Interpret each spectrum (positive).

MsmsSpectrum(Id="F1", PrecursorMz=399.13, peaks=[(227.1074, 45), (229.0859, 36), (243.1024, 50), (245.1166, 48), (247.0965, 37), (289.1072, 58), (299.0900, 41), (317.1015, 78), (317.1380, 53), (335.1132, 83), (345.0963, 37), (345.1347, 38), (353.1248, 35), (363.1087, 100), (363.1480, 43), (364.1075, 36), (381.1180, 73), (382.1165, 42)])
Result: Reads as calcium adduct ion (CaC15H28O8Na+). Estimated probability 0.84. Retention time: 3.3 min.

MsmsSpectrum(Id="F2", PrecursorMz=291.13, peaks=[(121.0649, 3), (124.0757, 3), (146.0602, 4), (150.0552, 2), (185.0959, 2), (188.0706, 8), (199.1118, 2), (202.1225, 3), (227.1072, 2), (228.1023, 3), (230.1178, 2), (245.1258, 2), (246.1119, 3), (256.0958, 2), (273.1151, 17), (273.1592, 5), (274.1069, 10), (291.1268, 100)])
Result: Small ions: 124.0757 C7H10NO+, 121.0649 C8H9O+. Retention time: 3.3 min.

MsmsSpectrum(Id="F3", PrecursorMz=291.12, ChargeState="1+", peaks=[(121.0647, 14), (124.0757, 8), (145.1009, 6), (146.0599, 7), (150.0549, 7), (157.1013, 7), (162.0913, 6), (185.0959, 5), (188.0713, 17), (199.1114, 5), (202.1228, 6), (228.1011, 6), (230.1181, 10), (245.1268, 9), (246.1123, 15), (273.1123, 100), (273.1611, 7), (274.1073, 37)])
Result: Small ions: 145.1009 C11H13+, 124.0757 C7H10NO+, 121.0647 C8H9O+. Retention time: 3.3 min.

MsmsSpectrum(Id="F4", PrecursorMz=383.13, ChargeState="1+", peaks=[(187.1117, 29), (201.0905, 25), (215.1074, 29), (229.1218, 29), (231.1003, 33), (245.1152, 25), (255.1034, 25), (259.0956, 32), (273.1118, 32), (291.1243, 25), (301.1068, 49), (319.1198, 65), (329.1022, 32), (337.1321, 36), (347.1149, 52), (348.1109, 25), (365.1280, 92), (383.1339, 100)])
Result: Reads as calcium adduct ion (CaC18H28O4Cl+). Estimated probability 0.62. Retention time: 3.3 min.

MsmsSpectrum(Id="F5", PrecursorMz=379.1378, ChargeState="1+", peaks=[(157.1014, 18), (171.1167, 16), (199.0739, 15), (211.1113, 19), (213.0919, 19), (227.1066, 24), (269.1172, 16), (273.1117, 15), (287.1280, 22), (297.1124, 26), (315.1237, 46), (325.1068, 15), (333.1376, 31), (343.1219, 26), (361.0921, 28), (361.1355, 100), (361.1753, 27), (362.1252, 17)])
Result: Small ions: 171.1167 C13H15+, 157.1014 C12H13+. Retention time: 3.3 min.

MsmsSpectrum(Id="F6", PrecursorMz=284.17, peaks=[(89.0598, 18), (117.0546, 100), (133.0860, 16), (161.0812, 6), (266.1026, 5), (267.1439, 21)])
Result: Small ions: 133.0860 C6H13O3+, 89.0598 C4H9O2+. Commonly read as 133.0860 (polyethylene glycol unit), 89.0598 (polyethylene glycol unit), though other structures fit. Retention time: 3.4 min.

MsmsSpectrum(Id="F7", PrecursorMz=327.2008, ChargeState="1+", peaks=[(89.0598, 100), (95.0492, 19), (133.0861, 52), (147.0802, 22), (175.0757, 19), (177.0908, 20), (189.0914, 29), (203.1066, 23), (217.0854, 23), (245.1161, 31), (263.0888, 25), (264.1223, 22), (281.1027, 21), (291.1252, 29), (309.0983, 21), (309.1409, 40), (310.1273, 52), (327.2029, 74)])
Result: Small ions: 133.0861 C6H13O3+, 95.0492 C6H7O+, 89.0598 C4H9O2+. Commonly read as 133.0861 (polyethylene glycol unit), 89.0598 (polyethylene glycol unit), though other structures fit. Retention time: 3.4 min.

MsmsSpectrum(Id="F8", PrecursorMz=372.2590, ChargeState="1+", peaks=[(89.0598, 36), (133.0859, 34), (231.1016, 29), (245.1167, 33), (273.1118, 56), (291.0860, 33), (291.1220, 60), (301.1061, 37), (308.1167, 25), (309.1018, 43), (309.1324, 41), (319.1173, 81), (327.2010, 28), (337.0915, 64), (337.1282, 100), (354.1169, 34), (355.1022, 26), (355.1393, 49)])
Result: Small ions: 133.0859 C6H13O3+, 89.0598 C4H9O2+. Commonly read as 133.0859 (polyethylene glycol unit), 89.0598 (polyethylene glycol unit), though other structures fit. Retention time: 3.4 min.

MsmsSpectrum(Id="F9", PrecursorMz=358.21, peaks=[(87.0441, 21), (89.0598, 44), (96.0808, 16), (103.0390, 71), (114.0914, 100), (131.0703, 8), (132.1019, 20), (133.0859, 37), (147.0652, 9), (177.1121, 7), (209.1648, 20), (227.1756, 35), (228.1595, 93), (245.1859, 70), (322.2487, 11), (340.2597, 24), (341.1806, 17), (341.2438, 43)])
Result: Reads as magnesium adduct ion (MgC16H33N3O2Cl+). Estimated probability 0.51. Retention time: 3.4 min.

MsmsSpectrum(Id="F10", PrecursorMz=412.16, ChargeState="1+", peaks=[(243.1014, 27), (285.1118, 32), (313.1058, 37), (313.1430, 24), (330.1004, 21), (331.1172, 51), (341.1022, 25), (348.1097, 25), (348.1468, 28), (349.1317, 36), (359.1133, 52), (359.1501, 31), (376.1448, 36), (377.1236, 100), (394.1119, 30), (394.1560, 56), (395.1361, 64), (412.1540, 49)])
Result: No annotation. Retention time: 3.4 min.

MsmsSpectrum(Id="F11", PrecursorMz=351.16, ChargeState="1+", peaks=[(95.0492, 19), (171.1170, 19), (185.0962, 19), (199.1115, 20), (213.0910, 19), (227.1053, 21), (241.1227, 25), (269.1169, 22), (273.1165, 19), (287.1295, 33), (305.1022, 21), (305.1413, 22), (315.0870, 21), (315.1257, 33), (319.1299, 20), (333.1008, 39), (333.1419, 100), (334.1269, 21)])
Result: Small ions: 171.1170 C13H15+, 95.0492 C6H7O+. Retention time: 3.4 min.

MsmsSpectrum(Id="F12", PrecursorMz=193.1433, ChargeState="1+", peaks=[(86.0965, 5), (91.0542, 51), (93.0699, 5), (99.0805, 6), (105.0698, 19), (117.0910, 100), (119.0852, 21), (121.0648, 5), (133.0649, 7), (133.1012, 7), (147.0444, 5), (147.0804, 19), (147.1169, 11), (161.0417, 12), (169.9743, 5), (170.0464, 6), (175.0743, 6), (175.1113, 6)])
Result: Small ions: 117.0910 C6H13O2+, 86.0965 C5H12N+. Retention time: 3.4 min.

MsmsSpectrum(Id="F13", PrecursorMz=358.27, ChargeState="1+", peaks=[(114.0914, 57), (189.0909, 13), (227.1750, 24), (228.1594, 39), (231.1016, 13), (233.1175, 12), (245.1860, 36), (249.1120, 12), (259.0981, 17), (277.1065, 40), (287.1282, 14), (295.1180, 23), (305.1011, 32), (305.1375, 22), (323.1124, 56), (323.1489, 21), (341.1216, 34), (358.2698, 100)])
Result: Small ions: 114.0914 C6H12NO+. Retention time: 3.5 min.

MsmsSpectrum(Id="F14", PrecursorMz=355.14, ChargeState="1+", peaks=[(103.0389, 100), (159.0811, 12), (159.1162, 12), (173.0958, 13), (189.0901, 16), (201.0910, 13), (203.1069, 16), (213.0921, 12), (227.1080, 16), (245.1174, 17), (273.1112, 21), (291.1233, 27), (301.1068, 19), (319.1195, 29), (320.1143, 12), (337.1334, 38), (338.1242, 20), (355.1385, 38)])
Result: Reads as calcium adduct ion (CaC14H28O6Na+). Estimated probability 0.54. Retention time: 3.5 min.

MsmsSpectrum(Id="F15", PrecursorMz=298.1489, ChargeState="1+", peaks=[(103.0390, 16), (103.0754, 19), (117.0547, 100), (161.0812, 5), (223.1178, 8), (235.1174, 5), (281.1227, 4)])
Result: Small ions: 117.0547 C5H9O3+, 103.0754 C5H11O2+, 103.0390 C4H7O3+. Retention time: 3.5 min.

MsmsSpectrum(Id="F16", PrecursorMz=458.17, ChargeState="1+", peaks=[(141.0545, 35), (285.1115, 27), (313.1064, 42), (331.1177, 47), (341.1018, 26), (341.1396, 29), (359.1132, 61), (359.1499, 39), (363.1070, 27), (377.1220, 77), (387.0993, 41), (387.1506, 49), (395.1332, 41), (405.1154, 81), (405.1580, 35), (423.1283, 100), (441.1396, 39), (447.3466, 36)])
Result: Small ions: 141.0545 C7H9O3+. Retention time: 3.5 min.

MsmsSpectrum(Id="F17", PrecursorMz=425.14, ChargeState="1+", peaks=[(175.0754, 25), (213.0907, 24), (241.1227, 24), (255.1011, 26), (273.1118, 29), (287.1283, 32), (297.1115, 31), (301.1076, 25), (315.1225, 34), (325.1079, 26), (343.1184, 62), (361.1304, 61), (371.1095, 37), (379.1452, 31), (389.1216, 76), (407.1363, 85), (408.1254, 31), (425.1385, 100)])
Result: Reads as calcium adduct ion (CaC15H31NO8S+). Estimated probability 0.70. Retention time: 3.5 min.

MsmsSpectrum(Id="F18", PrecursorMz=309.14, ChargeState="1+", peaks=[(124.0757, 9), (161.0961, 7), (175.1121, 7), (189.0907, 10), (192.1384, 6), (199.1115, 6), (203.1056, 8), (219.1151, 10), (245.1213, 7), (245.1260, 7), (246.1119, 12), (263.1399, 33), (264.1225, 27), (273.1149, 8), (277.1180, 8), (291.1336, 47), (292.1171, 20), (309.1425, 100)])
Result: Reads as calcium adduct ion (CaC10H27N3O3S+). Estimated probability 0.53. Retention time: 3.5 min.

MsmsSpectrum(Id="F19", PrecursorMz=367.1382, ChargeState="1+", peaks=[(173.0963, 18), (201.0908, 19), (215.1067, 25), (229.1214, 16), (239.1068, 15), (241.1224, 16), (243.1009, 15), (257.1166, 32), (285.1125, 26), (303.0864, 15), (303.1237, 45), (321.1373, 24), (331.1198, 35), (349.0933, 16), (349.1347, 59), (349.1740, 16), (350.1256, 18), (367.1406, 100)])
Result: Unknown. Retention time: 3.5 min.

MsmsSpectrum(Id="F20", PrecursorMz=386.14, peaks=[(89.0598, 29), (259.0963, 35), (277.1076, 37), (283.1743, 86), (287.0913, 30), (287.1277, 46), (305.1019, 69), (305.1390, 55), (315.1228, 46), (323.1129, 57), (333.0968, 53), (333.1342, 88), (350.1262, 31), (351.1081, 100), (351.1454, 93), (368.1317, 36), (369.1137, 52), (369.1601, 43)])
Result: Small ions: 89.0598 C4H9O2+. Commonly read as 89.0598 (polyethylene glycol unit), though other structures fit. Retention time: 3.5 min.

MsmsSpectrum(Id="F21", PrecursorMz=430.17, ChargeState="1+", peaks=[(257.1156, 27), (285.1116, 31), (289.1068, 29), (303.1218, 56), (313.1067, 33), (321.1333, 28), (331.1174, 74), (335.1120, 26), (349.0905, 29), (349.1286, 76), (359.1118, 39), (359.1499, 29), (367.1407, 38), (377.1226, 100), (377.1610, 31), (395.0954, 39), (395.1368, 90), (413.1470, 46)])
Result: No annotation. Retention time: 3.6 min.

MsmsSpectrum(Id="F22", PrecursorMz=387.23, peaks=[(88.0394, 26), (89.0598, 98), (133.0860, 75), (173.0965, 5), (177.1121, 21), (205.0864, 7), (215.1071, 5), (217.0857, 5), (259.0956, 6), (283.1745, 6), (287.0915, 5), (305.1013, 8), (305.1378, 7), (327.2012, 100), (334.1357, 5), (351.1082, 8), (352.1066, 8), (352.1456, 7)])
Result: Small ions: 133.0860 C6H13O3+, 89.0598 C4H9O2+, 88.0394 C3H6NO2+. Commonly read as 133.0860 (polyethylene glycol unit), 89.0598 (polyethylene glycol unit), though other structures fit. Retention time: 3.6 min.

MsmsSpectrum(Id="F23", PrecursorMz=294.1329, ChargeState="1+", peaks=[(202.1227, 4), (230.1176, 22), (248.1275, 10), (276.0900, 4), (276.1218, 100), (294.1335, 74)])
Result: No confident match or formula. Retention time: 3.6 min.

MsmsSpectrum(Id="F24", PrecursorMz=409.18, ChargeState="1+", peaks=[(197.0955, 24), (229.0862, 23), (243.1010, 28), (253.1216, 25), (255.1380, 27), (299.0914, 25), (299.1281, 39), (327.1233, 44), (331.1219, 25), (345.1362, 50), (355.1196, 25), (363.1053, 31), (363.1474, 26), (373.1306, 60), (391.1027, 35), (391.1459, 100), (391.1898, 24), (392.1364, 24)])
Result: Reads as calcium adduct ion (CaC16H35NO6S+). Estimated probability 0.67. Retention time: 3.6 min.

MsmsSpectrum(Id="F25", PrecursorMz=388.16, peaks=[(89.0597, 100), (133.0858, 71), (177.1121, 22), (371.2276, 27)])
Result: Small ions: 133.0858 C6H13O3+, 89.0597 C4H9O2+. Commonly read as 133.0858 (polyethylene glycol unit), 89.0597 (polyethylene glycol unit), though other structures fit. Retention time: 3.6 min.

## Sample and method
Source given for the study: environmental samples
Acquired on: Q Exactive
Preparation in this study: Seawater dissolved organic matter extracted by solid phase extraction on PPL cartridges; analysed by LC-MS/MS on a Q Exactive.
Sample: extract: PPL solid phase extraction; material: coral reef seawater dissolved organic matter; setting: coral reef
Data set: Coral Reef DOM - HRAMP
Tags: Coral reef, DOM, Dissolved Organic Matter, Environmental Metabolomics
